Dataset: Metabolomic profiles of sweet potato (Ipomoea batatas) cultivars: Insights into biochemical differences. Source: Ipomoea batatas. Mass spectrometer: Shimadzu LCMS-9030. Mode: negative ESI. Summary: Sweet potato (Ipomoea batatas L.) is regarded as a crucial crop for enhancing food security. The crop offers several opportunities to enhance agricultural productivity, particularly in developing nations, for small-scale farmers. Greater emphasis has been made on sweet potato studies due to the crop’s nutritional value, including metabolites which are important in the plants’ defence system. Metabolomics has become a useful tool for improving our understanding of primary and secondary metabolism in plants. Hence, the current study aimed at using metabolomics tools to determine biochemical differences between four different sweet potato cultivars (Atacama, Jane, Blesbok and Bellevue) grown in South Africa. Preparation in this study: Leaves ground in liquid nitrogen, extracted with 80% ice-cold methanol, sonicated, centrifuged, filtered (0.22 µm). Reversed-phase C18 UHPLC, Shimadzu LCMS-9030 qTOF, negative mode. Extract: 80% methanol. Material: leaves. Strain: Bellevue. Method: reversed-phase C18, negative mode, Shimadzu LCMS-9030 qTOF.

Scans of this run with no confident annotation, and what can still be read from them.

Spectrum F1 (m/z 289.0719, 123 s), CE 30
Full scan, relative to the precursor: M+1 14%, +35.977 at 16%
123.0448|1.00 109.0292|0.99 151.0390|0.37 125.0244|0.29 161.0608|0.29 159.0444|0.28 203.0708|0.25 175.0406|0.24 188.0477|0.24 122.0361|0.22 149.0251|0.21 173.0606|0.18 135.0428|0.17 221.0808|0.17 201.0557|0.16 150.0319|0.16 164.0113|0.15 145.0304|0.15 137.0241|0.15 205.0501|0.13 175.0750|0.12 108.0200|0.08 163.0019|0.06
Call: [M-H]- of C15H14O6; probably epicatechin, Oc1cc(O)c2c(c1)OC(c1ccc(O)c(O)c1)C(O)C2 or a near isomer.
Chance of each structure for C15H14O6 [M-H]-: 0.32 epicatechin, Oc1cc(O)c2c(c1)OC(c1ccc(O)c(O)c1)C(O)C2; 0.05 Oc1cc(O)c(CC2OC2c2ccc(O)c(O)c2)c(O)c1; 0.63 other
Assigned peaks: 205.0501 C11H9O4-; 203.0708 C12H11O3-; 201.0557 C12H9O3-; 188.0477 C11H8O3-•; 175.0406 C10H7O3-; 173.0606 C11H9O2-; 161.0608 C10H9O2-; 159.0444 C10H7O2-; 151.0390 C8H7O3-; 150.0319 C8H6O3-•; 149.0251 C8H5O3-; 137.0241 C7H5O3-; 125.0244 C6H5O3-; 123.0448 C7H7O2-; 122.0361 C7H6O2-•; 109.0292 C6H5O2-

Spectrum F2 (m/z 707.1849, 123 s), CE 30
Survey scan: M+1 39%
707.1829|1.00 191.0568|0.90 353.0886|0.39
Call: Tentative composition C32H35O18-. A better scan would help confirm this.

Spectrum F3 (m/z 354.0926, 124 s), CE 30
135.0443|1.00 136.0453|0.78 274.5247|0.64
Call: Composition C16H17O9-; not identified further. The selected precursor is its M+1 isotope peak.

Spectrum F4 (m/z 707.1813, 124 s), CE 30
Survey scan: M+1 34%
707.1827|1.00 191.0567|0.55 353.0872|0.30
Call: Composition C32H35O18-; not identified further. Likely class: Organooxygen compounds.
Assigned peaks: 707.1827 C32H35O18- (precursor); 353.0872 C16H17O9-; 191.0567 C7H11O6-

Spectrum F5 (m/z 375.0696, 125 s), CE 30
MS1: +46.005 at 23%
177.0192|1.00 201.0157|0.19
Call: [M+Na-2H]- of C16H18O9; best candidate, uncertain: Cryptochlorogenic acid, O=C(C=Cc1ccc(O)c(O)c1)OC1C(O)CC(O)(C(=O)O)CC1O. Another ion of the same compound would help confirm this.
Assigned peaks: 201.0157 C9H6NaO4-; 177.0192 C9H5O4-

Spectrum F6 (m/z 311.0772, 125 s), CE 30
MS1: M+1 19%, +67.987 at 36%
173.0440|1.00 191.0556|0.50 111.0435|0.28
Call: Composition C14H15O8-; not identified further. A better scan would help confirm this.

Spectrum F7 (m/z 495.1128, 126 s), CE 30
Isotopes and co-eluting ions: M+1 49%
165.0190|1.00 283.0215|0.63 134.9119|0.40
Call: Tentative composition C22H23O13-. A better scan would help confirm this. Much of the strong signal is not assigned to this ion.

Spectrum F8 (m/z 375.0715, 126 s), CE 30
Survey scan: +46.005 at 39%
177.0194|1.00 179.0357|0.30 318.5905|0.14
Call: Tentatively Cryptochlorogenic acid, O=C(C=Cc1ccc(O)c(O)c1)OC1C(O)CC(O)(C(=O)O)CC1O or a related isomer (C16H18O9, [M+Na-2H]-). Another ion of the same compound would help confirm this.
Assigned peaks: 177.0194 C9H5O4-

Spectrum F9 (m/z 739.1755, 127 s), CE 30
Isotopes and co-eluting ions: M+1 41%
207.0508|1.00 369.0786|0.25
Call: Tentative composition C32H35O20-. Another ion of the same compound would help confirm this.
Assigned peaks: 207.0508 C7H11O7-

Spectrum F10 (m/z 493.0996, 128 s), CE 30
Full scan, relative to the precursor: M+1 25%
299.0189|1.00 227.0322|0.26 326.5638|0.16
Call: Composition C22H21O13-; not identified further. A better scan would help confirm this.

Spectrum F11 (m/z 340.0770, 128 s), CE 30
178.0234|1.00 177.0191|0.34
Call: Tentative composition C15H15O9-. The selected precursor is its M+1 isotope peak.

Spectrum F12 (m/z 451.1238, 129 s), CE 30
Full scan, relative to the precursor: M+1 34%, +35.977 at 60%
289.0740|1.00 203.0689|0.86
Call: Composition C21H23O11-; not identified further. A better scan would help confirm this.

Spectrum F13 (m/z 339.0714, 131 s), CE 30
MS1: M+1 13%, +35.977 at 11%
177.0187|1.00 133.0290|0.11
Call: Tentatively Esculin, O=c1ccc2cc(OC3OC(CO)C(O)C(O)C3O)c(O)cc2o1 or a related isomer (C15H16O9, [M-H]-). Likely class: Coumarins and derivatives.
Chance of each structure for C15H16O9 [M-H]-: 0.52 Esculin, O=c1ccc2cc(OC3OC(CO)C(O)C(O)C3O)c(O)cc2o1; 0.06 Cichoriin, O=c1ccc2cc(O)c(OC3OC(CO)C(O)C(O)C3O)cc2o1; 0.04 Daphnin, O=c1ccc2ccc(OC3OC(CO)C(O)C(O)C3O)c(O)c2o1; 0.38 other
Assigned peaks: 177.0187 C9H5O4-; 133.0290 C8H5O2-

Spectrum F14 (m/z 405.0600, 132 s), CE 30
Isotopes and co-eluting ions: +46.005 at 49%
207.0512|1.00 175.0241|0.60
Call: Tentative composition C16H18ClO10-. Another ion of the same compound would help confirm this.
Assigned peaks: 207.0512 C7H11O7-; 175.0241 C6H7O6-

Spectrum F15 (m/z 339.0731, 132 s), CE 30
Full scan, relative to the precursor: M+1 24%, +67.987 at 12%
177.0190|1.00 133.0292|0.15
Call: Tentatively Esculin, O=c1ccc2cc(OC3OC(CO)C(O)C(O)C3O)c(O)cc2o1 or a related isomer (C15H16O9, [M-H]-). Likely class: Coumarins and derivatives.
Chance of each structure for C15H16O9 [M-H]-: 0.52 Esculin, O=c1ccc2cc(OC3OC(CO)C(O)C(O)C3O)c(O)cc2o1; 0.06 Cichoriin, O=c1ccc2cc(O)c(OC3OC(CO)C(O)C(O)C3O)cc2o1; 0.04 Daphnin, O=c1ccc2ccc(OC3OC(CO)C(O)C(O)C3O)c(O)c2o1; 0.38 other
Assigned peaks: 177.0190 C9H5O4-; 133.0292 C8H5O2-

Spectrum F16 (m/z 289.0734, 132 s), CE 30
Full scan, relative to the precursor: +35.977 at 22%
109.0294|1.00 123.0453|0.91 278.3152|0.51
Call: Ion C15H13O6-, likely [M-H]- of C15H14O6; structure open. A better scan would help confirm this.
Chance of each structure for C15H14O6 [M-H]-: 0.29 epicatechin, Oc1cc(O)c2c(c1)OC(c1ccc(O)c(O)c1)C(O)C2; 0.05 3`,4,4`,5,7-Pentahydroxyflavan, Oc1cc(O)c2c(c1)OC(c1ccc(O)c(O)c1)CC2O; 0.66 other
Assigned peaks: 123.0453 C7H7O2-; 109.0294 C6H5O2-

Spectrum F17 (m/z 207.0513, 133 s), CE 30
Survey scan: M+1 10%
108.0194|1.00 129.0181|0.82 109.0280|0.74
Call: Composition C7H11O7-; not identified further. A better scan would help confirm this. Much of the strong signal is not assigned to this ion.

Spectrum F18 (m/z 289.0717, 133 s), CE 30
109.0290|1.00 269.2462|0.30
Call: Ion C15H13O6-, likely [M-H]- of C15H14O6; structure open. A better scan would help confirm this.
Chance of each structure for C15H14O6 [M-H]-: 0.29 epicatechin, Oc1cc(O)c2c(c1)OC(c1ccc(O)c(O)c1)C(O)C2; 0.05 3`,4,4`,5,7-Pentahydroxyflavan, Oc1cc(O)c2c(c1)OC(c1ccc(O)c(O)c1)CC2O; 0.66 other
Assigned peaks: 109.0290 C6H5O2-

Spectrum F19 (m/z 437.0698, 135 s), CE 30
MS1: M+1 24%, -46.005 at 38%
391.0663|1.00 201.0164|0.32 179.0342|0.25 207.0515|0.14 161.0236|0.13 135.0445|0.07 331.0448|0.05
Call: Tentative composition C17H18NaO12-. Another ion of the same compound would help confirm this.
